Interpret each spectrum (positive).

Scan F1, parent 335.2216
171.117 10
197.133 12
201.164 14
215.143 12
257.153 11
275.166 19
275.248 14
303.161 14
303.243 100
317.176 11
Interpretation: Small ions: 171.117 C13H15+. Observed at 9.5 min.

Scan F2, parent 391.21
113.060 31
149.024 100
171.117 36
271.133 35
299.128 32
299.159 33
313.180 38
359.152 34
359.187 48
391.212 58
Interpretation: Small ions: 171.117 C13H15+, 113.060 C6H9O2+. Observed at 9.5 min.

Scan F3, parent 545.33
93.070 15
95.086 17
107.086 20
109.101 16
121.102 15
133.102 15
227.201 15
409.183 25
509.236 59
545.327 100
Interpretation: Small ions: 133.102 C10H13+, 121.102 C9H13+, 109.101 C8H13+, 107.086 C8H11+, 95.086 C7H11+, 93.070 C7H9+. Observed at 10.2 min.

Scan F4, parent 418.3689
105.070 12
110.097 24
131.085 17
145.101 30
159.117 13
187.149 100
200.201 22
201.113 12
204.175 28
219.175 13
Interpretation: Small ions: 159.117 C12H15+, 145.101 C11H13+, 131.085 C10H11+, 110.097 C7H12N+, 105.070 C8H9+. Observed at 11.8 min.

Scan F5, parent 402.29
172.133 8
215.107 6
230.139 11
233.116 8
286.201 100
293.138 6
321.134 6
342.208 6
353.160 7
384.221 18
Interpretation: Small ions: 172.133 C9H18NO2+. Observed at 9.4 min.

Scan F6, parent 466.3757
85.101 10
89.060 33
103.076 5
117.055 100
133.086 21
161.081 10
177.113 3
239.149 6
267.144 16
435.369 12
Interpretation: Small ions: 161.081 C7H13O4+, 133.086 C6H13O3+, 117.055 C5H9O3+, 103.076 C5H11O2+, 89.060 C4H9O2+, 85.101 C6H13+. Observed at 11.3 min.

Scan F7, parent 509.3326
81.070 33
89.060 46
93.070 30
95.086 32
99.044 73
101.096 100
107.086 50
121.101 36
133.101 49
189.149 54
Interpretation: Small ions: 133.101 C10H13+, 121.101 C9H13+, 107.086 C8H11+, 101.096 C6H13O+, 99.044 C5H7O2+, 95.086 C7H11+, 93.070 C7H9+, 89.060 C4H9O2+, 81.070 C6H9+. Observed at 10.1 min.

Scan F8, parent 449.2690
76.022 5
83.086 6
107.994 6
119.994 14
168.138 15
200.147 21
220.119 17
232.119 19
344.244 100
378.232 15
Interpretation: Small ions: 168.138 C10H18NO+, 83.086 C6H11+. Observed at 11.4 min.

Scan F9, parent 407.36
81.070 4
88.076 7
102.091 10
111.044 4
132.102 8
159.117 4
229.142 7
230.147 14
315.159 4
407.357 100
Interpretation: Small ions: 159.117 C12H15+, 132.102 C6H14NO2+, 111.044 C6H7O2+, 102.091 C5H12NO+, 88.076 C4H10NO+, 81.070 C6H9+. Observed at 9.8 min.

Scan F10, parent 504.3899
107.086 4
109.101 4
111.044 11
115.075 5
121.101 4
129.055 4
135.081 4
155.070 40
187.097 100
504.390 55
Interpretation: Small ions: 155.070 C8H11O3+, 115.075 C6H11O2+, 111.044 C6H7O2+. Observed at 10.0 min.

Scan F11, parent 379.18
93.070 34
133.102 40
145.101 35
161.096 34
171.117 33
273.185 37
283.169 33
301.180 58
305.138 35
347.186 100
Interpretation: Small ions: 171.117 C13H15+, 145.101 C11H13+, 133.102 C10H13+, 93.070 C7H9+. Observed at 9.3 min.

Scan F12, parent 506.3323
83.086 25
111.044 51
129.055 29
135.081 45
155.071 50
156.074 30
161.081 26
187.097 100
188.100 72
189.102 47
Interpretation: Small ions: 161.081 C7H13O4+, 155.071 C8H11O3+, 135.081 C9H11O+, 129.055 C6H9O3+, 111.044 C6H7O2+, 83.086 C6H11+. Observed at 10.0 min.

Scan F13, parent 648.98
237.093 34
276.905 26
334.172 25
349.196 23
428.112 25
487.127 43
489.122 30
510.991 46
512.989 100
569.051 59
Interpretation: Unknown. Observed at 11.6 min.

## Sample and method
Source given for the study: environmental samples
MS platform: Q Exactive
Material: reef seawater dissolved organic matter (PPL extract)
Extract: solid-phase extraction (PPL)
Setting: coral reef, Moorea
Project: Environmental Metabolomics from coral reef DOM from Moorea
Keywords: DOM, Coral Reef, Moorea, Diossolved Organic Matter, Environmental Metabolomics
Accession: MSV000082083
